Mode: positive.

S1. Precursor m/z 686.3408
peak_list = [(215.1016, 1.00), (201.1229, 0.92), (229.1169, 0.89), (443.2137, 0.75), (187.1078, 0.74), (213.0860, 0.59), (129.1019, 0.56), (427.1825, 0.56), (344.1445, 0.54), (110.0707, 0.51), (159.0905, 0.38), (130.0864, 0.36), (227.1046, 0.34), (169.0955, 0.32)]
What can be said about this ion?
Small ions: 159.0905 C10H11N2+, 130.0864 C6H12NO2+. Formula: undetermined. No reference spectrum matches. Retention 4.5 min.

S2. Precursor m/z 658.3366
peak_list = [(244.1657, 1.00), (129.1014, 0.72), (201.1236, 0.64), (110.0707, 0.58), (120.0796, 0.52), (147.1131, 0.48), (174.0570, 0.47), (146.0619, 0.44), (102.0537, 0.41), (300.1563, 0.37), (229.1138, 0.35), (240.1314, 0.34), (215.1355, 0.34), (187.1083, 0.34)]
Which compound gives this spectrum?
Small ions: 102.0537 C4H8NO2+. Formula: undetermined. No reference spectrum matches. Retention 4.8 min.

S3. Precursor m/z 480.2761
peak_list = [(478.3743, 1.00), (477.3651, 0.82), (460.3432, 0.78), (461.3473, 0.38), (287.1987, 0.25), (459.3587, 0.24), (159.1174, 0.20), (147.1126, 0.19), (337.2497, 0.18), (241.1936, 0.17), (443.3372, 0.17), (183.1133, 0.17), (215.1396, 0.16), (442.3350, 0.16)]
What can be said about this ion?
Composition C26H42NO5S+; not identified further. This scan alone may not settle the call. Some main peaks are unassigned, so the spectrum may be mixed. Retention 5.2 min.

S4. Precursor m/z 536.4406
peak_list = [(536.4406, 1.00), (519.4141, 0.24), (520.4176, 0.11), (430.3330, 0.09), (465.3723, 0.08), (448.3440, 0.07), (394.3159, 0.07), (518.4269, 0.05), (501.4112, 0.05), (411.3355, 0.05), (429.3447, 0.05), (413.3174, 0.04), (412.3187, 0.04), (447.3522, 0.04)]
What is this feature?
Ion C31H58N3O4+, likely [M+H]+ of C31H57N3O4; structure open. Retention 5.0 min.

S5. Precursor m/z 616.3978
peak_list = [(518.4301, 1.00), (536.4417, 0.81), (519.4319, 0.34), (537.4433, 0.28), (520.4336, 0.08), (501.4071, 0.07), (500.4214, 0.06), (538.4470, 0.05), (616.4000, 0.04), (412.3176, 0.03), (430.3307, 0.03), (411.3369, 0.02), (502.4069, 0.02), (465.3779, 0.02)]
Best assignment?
Ion C31H58N3O7S+, likely [M+H]+ of C31H57N3O7S; structure open. Likely class: Steroids and steroid derivatives. Confidence 0.87. Retention 5.1 min.
Peaks: 500.4214 C28H58N3O2S+ | 501.4071 C28H57N2O3S+ | 518.4301 C31H56N3O3+ | 536.4417 C31H58N3O4+ | 616.4000 C31H58N3O7S+ precursor
Chance of each structure for C31H57N3O7S [M+H]+: CC(CCC(=O)NCCCCNCCCN)C1CCC2C3C(O)CC4CC(OS(=O)(=O)O)CCC4(C)C3CC(O)C12C (in silico) (0.07) | CC(CCC(=O)NCCCNCCCCN)C1CCC2C3C(O)CC4CC(OS(=O)(=O)O)CCC4(C)C3CC(O)C12C (in silico) (0.07) | other (0.86)

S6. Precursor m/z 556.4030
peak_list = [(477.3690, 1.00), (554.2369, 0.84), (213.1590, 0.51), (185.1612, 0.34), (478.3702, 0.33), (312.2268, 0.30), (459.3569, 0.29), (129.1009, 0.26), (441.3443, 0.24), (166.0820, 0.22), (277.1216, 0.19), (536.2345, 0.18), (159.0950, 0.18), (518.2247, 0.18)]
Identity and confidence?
Formula: undetermined. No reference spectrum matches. Retention 5.2 min.

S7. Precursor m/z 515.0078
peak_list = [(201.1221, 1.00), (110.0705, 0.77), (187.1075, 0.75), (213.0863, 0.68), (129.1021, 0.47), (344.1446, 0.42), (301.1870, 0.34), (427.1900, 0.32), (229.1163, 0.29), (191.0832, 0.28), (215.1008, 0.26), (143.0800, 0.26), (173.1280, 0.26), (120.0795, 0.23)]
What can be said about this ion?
Formula: undetermined. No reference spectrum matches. Retention 4.6 min.

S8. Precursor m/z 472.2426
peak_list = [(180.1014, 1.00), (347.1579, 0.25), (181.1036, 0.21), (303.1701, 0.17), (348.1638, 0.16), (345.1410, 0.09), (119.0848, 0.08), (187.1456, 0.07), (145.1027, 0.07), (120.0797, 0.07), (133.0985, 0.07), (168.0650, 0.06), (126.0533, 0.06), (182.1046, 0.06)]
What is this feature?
Small ions: 120.0797 C8H10N+, 119.0848 C9H11+. Formula: undetermined. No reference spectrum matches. Retention 5.2 min.

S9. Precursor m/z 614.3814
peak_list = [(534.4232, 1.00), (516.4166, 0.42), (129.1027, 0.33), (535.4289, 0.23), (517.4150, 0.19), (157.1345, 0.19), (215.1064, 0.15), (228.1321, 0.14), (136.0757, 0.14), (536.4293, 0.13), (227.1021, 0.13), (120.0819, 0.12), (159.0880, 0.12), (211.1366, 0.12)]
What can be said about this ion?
Mass differences fit SO3 to 534.4232. Small ions: 136.0757 C8H10NO+. Formula: undetermined. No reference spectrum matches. Retention 4.9 min.

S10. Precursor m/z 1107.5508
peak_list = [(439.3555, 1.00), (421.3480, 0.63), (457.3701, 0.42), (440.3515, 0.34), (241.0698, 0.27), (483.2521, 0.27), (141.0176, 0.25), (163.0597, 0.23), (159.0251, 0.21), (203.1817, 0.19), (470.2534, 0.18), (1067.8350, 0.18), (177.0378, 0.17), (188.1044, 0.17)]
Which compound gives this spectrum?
[M+H]+ of C53H86O24; a weak lead is Soyasaponin A2, CC1(C)CC2C3=CCC4C5(C)CCC(OC6OC(C(=O)O)C(O)C(O)C6OC6OC(CO)C(O)C(O)C6O)C(C)(CO)C5CCC4(C)C3(C)CCC2(C)C(OC2OCC(O)C(OC3OC(CO)C(O)C(O)C3O)C2O)C1O or something close to it. Confidence 0.53. Retention 4.8 min.
Peaks: 141.0176 C6H5O4+ | 163.0597 C6H11O5+ | 177.0378 C6H9O6+ | 241.0698 C11H13O6+ | 421.3480 C23H49O6+ | 439.3555 C30H47O2+ | 483.2521 C32H35O4+
Chance of each structure for C53H86O24 [M+H]+: Soyasaponin A2, CC1(C)CC2C3=CCC4C5(C)CCC(OC6OC(C(=O)O)C(O)C(O)C6OC6OC(CO)C(O)C(O)C6O)C(C)(CO)C5CCC4(C)C3(C)CCC2(C)C(OC2OCC(O)C(OC3OC(CO)C(O)C(O)C3O)C2O)C1O (0.53) | CC1(C)CC2C3=CCC4C5(C)CCC(OC6OC(C(=O)O)C(O)C(O)C6OC6OC(CO)C(O)C(O)C6O)C(C)(CO)C5CCC4(C)C3(C)CCC2(C)C(OC2OCC(O)C(O)C2OC2OC(CO)C(O)C(O)C2O)C1O (0.03) | other (0.44)

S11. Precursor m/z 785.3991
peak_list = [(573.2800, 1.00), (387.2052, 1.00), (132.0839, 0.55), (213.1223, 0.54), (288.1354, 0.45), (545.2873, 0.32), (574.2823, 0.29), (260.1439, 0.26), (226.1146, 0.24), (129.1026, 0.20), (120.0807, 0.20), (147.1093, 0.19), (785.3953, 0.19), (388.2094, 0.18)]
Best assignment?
Small ions: 120.0807 C8H10N+. Formula: undetermined. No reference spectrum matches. Retention 4.9 min.

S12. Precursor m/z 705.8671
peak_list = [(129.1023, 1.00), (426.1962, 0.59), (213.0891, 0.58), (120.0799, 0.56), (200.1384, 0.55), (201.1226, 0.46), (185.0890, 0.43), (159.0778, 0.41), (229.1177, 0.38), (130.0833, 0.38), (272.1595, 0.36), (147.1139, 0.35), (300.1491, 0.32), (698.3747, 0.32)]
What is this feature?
Small ions: 120.0799 C8H10N+. Formula: undetermined. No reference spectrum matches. Retention 4.6 min.

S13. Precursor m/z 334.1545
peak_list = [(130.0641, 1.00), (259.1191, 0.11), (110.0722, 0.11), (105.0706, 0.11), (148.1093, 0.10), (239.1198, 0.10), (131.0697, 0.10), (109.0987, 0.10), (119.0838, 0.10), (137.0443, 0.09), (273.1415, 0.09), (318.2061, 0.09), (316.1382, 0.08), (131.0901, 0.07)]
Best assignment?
Tentative composition C20H20N3O2+. Confidence 0.54. Retention 5.1 min.
Peaks: 119.0838 C9H11+ | 130.0641 C9H8N+

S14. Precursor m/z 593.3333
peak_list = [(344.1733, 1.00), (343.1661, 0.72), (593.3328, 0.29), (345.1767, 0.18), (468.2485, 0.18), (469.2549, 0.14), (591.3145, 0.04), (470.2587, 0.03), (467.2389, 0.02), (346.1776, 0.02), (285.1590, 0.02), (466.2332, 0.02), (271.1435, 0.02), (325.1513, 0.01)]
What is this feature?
Ion C33H45N4O6+, likely [M+H]+ of C33H44N4O6; structure open. Confidence 0.73. Retention 5.2 min.
Peaks: 344.1733 C22H22N3O+ | 469.2549 C28H37O6+ | 593.3328 C33H45N4O6+ precursor
Chance of each structure for C33H44N4O6 [M+H]+: CCC1=C(C)C(Cc2[nH]c(C=C3N=C(CC4NC(=O)C(C)C4CC)C(C)=C3CCC(=O)O)c(CCC(=O)O)c2C)NC1=O (in silico) (0.16) | other (0.84)

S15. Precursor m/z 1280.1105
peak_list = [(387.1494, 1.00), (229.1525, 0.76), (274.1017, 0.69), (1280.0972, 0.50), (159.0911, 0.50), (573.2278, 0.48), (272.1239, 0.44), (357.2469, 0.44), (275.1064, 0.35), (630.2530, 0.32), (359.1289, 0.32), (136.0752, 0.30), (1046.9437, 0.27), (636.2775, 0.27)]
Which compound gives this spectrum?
Formula: undetermined. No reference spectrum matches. Retention 5.0 min.

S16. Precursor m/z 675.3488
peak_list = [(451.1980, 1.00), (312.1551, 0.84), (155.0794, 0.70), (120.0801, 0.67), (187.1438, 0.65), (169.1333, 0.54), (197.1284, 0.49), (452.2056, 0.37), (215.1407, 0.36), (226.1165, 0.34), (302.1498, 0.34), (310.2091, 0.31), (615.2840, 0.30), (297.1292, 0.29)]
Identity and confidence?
Small ions: 120.0801 C8H10N+. Formula: undetermined. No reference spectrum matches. Retention 4.9 min.

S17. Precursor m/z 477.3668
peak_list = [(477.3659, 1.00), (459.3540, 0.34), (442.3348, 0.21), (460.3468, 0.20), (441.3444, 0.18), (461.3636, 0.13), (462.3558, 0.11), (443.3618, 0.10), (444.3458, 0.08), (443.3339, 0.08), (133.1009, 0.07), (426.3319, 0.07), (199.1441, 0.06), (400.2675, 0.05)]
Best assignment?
Composition C28H49N2O4+; not identified further. This scan alone may not settle the call. Retention 5.1 min.

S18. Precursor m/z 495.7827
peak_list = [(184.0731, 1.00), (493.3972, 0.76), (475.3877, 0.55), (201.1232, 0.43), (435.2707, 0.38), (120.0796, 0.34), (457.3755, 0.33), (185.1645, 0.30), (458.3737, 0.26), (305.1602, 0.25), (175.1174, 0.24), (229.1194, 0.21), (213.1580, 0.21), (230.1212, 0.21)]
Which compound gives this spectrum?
Formula: undetermined. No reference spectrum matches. Retention 5.1 min.

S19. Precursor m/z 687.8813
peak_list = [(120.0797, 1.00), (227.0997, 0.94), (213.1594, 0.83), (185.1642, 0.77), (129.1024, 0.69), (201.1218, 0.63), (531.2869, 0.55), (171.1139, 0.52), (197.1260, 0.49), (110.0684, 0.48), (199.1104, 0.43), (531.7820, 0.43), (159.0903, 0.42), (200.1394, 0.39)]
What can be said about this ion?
Small ions: 120.0797 C8H10N+. Formula: undetermined. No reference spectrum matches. Retention 4.8 min.

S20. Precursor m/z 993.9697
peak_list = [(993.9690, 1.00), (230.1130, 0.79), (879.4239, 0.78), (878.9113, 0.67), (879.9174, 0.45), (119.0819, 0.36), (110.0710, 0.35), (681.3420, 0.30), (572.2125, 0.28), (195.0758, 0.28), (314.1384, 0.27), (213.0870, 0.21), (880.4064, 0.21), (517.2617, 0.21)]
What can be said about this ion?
Formula: undetermined. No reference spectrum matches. Retention 5.1 min.

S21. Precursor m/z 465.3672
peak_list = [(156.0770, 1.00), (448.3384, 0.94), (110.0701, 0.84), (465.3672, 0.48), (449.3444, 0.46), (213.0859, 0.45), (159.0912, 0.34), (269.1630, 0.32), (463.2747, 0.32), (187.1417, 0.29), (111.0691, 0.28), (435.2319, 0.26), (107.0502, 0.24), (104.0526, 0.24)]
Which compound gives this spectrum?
Tentative composition C27H49N2O4+. This scan alone may not settle the call. Retention 4.9 min.

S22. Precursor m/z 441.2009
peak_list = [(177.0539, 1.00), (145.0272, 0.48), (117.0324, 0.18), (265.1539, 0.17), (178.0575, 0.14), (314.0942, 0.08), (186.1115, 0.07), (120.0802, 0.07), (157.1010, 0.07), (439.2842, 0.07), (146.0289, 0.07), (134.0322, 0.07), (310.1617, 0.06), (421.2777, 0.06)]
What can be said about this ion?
[M+H]+ of C24H28N2O6; best candidate, uncertain: Diferuloyl putrescine, COc1cc(C=CC(=O)NCCCCNC(=O)C=Cc2ccc(O)c(OC)c2)ccc1O. Confidence 0.55. Retention 5.1 min.
Peaks: 117.0324 C8H5O+ | 120.0802 C8H10N+ | 145.0272 C9H5O2+ | 157.1010 C12H13+ | 177.0539 C10H9O3+ | 186.1115 C9H16NO3+ | 265.1539 C14H21N2O3+ | 310.1617 C16H24NO5+
Chance of each structure for C24H28N2O6 [M+H]+: Diferuloyl putrescine, COc1cc(C=CC(=O)NCCCCNC(=O)C=Cc2ccc(O)c(OC)c2)ccc1O (0.55) | COc1cc(C=CC(=O)N(CCCCN)C(=O)C=Cc2ccc(O)c(OC)c2)ccc1O (0.13) | COc1cc(C=CC(=O)C(N)CCC(N)C(=O)C=Cc2ccc(O)c(OC)c2)ccc1O (0.03) | COc1cc(C=CC(=O)NCCC(O)CCNC(=O)C=Cc2ccc(O)cc2)ccc1O (0.03) | other (0.26)

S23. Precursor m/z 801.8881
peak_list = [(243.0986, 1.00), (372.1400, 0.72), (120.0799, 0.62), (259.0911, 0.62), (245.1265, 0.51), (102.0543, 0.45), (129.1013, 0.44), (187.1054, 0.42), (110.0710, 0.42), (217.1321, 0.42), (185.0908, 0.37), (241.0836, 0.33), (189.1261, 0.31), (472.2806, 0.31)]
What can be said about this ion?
Small ions: 120.0799 C8H10N+, 102.0543 C4H8NO2+. Formula: undetermined. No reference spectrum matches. Retention 4.8 min.

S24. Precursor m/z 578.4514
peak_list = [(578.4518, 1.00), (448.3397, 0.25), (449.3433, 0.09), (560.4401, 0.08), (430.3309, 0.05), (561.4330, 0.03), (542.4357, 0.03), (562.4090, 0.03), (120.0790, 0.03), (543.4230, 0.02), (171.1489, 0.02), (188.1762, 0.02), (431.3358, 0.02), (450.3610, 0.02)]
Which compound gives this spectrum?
[M+H]+ of C33H59N3O5; best candidate, uncertain: CC(=O)NCCCCNCCCNC(=O)CCC(C)C1CCC2C3C(O)C(O)C4CC(O)CCC4(C)C3CCC12C. Likely class: Steroids and steroid derivatives. Confidence 0.55. Retention 4.9 min.
Peaks: 120.0790 C8H10N+ | 171.1489 C9H19N2O+ | 430.3309 C27H44NO3+ | 448.3397 C27H46NO4+ | 560.4401 C33H58N3O4+ | 578.4518 C33H60N3O5+ precursor
Chance of each structure for C33H59N3O5 [M+H]+: CC(=O)NCCCCNCCCNC(=O)CCC(C)C1CCC2C3C(O)C(O)C4CC(O)CCC4(C)C3CCC12C (0.55) | N-acetyl-spermidine-CA, CC(=O)NCCCCNCCCNC(=O)CCC(C)C1CCC2C3C(O)CC4CC(O)CCC4(C)C3CC(O)C12C (0.05) | CC(=O)NCCCNCCCCNC(=O)CCC(C)C1CCC2C3C(O)CC4CC(O)CCC4(C)C3CC(O)C12C (in silico) (0.03) | other (0.37)

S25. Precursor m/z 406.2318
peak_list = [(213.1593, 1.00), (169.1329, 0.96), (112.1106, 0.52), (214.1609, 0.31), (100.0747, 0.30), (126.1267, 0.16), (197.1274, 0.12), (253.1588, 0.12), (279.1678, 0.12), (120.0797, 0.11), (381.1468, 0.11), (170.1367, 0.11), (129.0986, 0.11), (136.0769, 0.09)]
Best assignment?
Small ions: 126.1267 C8H16N+, 120.0797 C8H10N+, 112.1106 C7H14N+. Formula: undetermined. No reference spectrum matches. Retention 4.7 min.

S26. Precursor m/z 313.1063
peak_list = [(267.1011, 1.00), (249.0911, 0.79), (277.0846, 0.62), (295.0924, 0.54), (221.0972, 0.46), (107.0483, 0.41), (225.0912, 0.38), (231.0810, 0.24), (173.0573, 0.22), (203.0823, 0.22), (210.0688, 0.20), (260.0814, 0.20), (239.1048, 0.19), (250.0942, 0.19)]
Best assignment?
Mass differences fit 2 H2O to 277.0846, CH2O2 to 267.1011, CH2O2 + H2O to 249.0911, C2H2O3 to 239.1048. Formula: undetermined. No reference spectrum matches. Retention 4.6 min.

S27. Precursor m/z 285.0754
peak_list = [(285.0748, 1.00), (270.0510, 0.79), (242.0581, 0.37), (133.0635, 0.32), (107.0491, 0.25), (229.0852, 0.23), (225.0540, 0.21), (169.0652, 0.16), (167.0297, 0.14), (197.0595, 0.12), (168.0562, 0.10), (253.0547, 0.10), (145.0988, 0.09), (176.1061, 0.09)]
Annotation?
[M+H]+ of C16H12O5; probably Glycitein, COc1cc2c(=O)c(-c3ccc(O)cc3)coc2cc1O or a near isomer. Confidence 0.83. Retention 5.0 min.
Peaks: 107.0491 C7H7O+ | 133.0635 C9H9O+ | 168.0562 C12H8O+• | 169.0652 C12H9O+ | 197.0595 C13H9O2+ | 225.0540 C14H9O3+ | 229.0852 C14H13O3+ | 270.0510 C15H10O5+• | 285.0748 C16H13O5+ precursor
Chance of each structure for C16H12O5 [M+H]+: Glycitein, COc1cc2c(=O)c(-c3ccc(O)cc3)coc2cc1O (0.48) | other (0.52)

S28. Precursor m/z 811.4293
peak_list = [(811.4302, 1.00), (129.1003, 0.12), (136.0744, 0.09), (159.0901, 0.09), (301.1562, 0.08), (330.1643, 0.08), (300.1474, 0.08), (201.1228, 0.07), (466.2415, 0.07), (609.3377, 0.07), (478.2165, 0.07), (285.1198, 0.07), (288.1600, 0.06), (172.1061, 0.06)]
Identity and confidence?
Ion C38H60N8NaO10+, likely [M+Na]+ of C38H60N8O10; structure open. Likely class: Polypeptides. This ion alone may not settle the call. Confidence 0.88. Retention 4.7 min.
Peaks: 136.0744 C8H10NO+ | 159.0901 C10H11N2+ | 811.4302 C38H60N8NaO10+ precursor

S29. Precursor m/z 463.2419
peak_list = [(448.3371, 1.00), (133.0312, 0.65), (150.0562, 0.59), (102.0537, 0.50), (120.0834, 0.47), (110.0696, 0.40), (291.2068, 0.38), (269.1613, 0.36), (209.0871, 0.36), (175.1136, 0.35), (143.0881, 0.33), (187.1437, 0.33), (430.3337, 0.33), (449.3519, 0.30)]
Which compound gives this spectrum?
Small ions: 102.0537 C4H8NO2+. Formula: undetermined. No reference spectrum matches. Retention 4.9 min.

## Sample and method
Organism or sample type: Mus musculus
Instrument: maXis
Study design: Control mouse dataset with aqueous (A) and organic (B) extraction fractions of numbered samples, plus chow, stool, control and QC samples. Runs are triplicate injections of each sample.
Preparation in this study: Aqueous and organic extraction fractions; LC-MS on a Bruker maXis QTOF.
Extract: aqueous
Project: Mouse dataset
